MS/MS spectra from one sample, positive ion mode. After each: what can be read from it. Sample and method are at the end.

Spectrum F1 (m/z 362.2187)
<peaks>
	89.0598 / 100 = C4H9O2+
	133.0859 / 41 = C6H13O3+
	167.0703 / 36 = C9H11O3+
	73.0287 / 33 = C3H5O2+
	181.0860 / 29 = C10H13O3+
	59.0496 / 27 = C3H7O+
	151.0390 / 26 = C8H7O3+
	125.0960 / 20
	80.0546 / 18
	109.0648 / 18 = C7H9O+
	99.0441 / 18 = C5H7O2+
	189.0913 / 17 = C12H13O2+
	163.0756 / 17 = C10H11O2+
	149.0599 / 17 = C9H9O2+
</peaks>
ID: Best ion formula, uncertain: C17H32NO7+. A better scan would help confirm this. (p = 0.71). Eluted at 2.2 min.
Ranked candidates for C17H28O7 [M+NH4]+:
  Monic acid A, CC(=CC(=O)O)CC1OCC(CC2OC2C(C)C(C)O)C(O)C1O: 16%
  CC(=CC(=O)O)CC1(CC2OC2C(C)C(C)O)OCCC(O)C1O: 3%
  other: 81%

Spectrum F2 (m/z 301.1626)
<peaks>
	267.1588 / 100
	209.1172 / 75 = C12H17O3+ loss of C3H8O3
	249.1485 / 29
	167.1067 / 28 = C10H15O2+
	183.1016 / 25 = C10H15O3+
	99.0441 / 25 = C5H7O2+
	121.1012 / 22
	101.0597 / 14 = C5H9O2+
	163.1118 / 14 = C11H15O+
	139.1116 / 13 = C9H15O+
	149.0961 / 12 = C10H13O+
	245.1382 / 12 = C12H21O5+ loss of C3H4O
	191.1067 / 12 = C12H15O2+
	265.1431 / 10 = C15H21O4+ loss of 2 H2O
</peaks>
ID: The ion is C15H25O6+. (p = 0.93). Eluted at 2.3 min.

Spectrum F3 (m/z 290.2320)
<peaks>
	227.1643 / 100 = C13H23O3+ loss of C2H9NO
	209.1536 / 65 = C13H21O2+ loss of C2H11NO2
	127.1117 / 57 = C8H15O+
	109.1012 / 43 = C8H13+
	151.1118 / 17 = C10H15O+
	228.1676 / 16
	191.1430 / 15 = C13H19O+ loss of C2H13NO3
	123.0804 / 13
	210.1571 / 10
	99.0440 / 9 = C5H7O2+
	85.0649 / 8 = C5H9O+
	71.0494 / 8 = C4H7O+
	133.1012 / 7 = C10H13+
	173.1325 / 7 = C13H17+
</peaks>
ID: C15H32NO4+; most likely C15H28O4 as [M+NH4]+. No structure assigned. (p = 0.85). Eluted at 2.2 min.

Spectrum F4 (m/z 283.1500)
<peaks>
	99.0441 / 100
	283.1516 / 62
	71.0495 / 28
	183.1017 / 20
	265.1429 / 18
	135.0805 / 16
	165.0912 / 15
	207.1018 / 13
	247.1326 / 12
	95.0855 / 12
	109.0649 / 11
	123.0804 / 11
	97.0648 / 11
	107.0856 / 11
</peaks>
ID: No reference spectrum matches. Tentative formulas, best first: C10H23N2O7+ (71% of fragment height). Small ions: 107.0856 C8H11+, 99.0441 C5H7O2+, 97.0648 C6H9O+, 95.0855 C7H11+, 71.0495 C4H7O+. Eluted at 2.3 min.

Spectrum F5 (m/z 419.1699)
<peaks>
	330.1096 / 100 = C18H18O6+•
	167.0704 / 68 = C9H11O3+
	315.0856 / 49 = C17H15O6+
	205.0860 / 43 = C12H13O3+
	217.0861 / 33 = C13H13O3+
	173.0598 / 27 = C11H9O2+
	331.1135 / 24
	247.0966 / 16 = C14H15O4+
	383.1493 / 16 = C22H23O6+ loss of 2 H2O
	99.0441 / 13 = C5H7O2+
	107.0492 / 12 = C7H7O+
	351.1231 / 10 = C21H19O5+ loss of CH8O3
	159.0807 / 10 = C11H11O+
	316.0896 / 10
</peaks>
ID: [M+H]+ of C22H26O8; best candidate, uncertain: syringaresinol, COc1cc(C2OCC3C(c4cc(OC)c(O)c(OC)c4)OCC23)cc(OC)c1O. (p = 0.65). Eluted at 2.3 min.
Ranked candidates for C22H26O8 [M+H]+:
  syringaresinol, COc1cc(C2OCC3C(c4cc(OC)c(O)c(OC)c4)OCC23)cc(OC)c1O: 65%
  other: 35%

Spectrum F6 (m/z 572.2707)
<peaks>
	167.0704 / 100 = C9H11O3+
	193.0859 / 25 = C11H13O3+
	163.0755 / 20 = C10H11O2+
	405.1909 / 15 = C22H29O7+
	355.1542 / 9
	181.0858 / 9 = C10H13O3+
	168.0737 / 8
	387.1806 / 7
	161.0597 / 6 = C10H9O2+
	181.0497 / 6 = C9H9O4+
	179.0704 / 5 = C10H11O3+
	233.1173 / 5 = C14H17O3+
	131.0491 / 4 = C9H7O+
	177.0909 / 4 = C11H13O2+
</peaks>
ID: [M+NH4]+ of C27H38O12; a weak lead is Ssioriside, COc1cc(CC(CO)C(COC2OCC(O)C(O)C2O)Cc2cc(OC)c(O)c(OC)c2)cc(OC)c1O or something close to it. Class: Lignan glycosides. (p = 0.69). Eluted at 2.2 min.
Ranked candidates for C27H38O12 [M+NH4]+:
  Ssioriside, COc1cc(CC(CO)C(COC2OCC(O)C(O)C2O)Cc2cc(OC)c(O)c(OC)c2)cc(OC)c1O: 69%
  other: 31%

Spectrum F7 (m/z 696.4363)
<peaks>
	89.0598 / 100 = C4H9O2+ (*CCOCCO)
	133.0859 / 56 = C6H13O3+ (*CCOCCOCCO)
	87.0442 / 17 = C4H7O2+
	177.1122 / 15 = C8H17O4+ (*CCOCCOCCOCCO)
</peaks>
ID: [M+NH4]+ of C30H62O16, probably HO-PEG15-OH, OCCOCCOCCOCCOCCOCCOCCOCCOCCOCCOCCOCCOCCOCCOCCO. Class: Organooxygen compounds. (p = 0.89). Eluted at 2.2 min.
Ranked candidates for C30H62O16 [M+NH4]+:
  HO-PEG15-OH, OCCOCCOCCOCCOCCOCCOCCOCCOCCOCCOCCOCCOCCOCCOCCO: 89%
  other: 11%

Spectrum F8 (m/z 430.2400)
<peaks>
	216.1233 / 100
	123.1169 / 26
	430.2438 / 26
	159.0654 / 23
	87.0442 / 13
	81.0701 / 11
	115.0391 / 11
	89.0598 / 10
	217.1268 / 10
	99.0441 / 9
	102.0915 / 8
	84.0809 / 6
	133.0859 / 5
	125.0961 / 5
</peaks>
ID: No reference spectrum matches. No formula scored well. Small ions: 133.0859 C6H13O3+, 123.1169 C9H15+, 115.0391 C5H7O3+, 102.0915 C5H12NO+, 99.0441 C5H7O2+, 89.0598 C4H9O2+, 87.0442 C4H7O2+, 84.0809 C5H10N+, 81.0701 C6H9+. Eluted at 2.2 min.

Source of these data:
Species: Homo sapiens
Instrument: Q Exactive
Study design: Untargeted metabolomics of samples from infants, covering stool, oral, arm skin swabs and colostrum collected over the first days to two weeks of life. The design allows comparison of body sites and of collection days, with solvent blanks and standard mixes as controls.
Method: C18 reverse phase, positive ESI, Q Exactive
Time: day 3
Extract: ethanol-water (9:1)
Material: arm skin swab
Keywords: SEED, untargeted metabolomics, fecal
MassIVE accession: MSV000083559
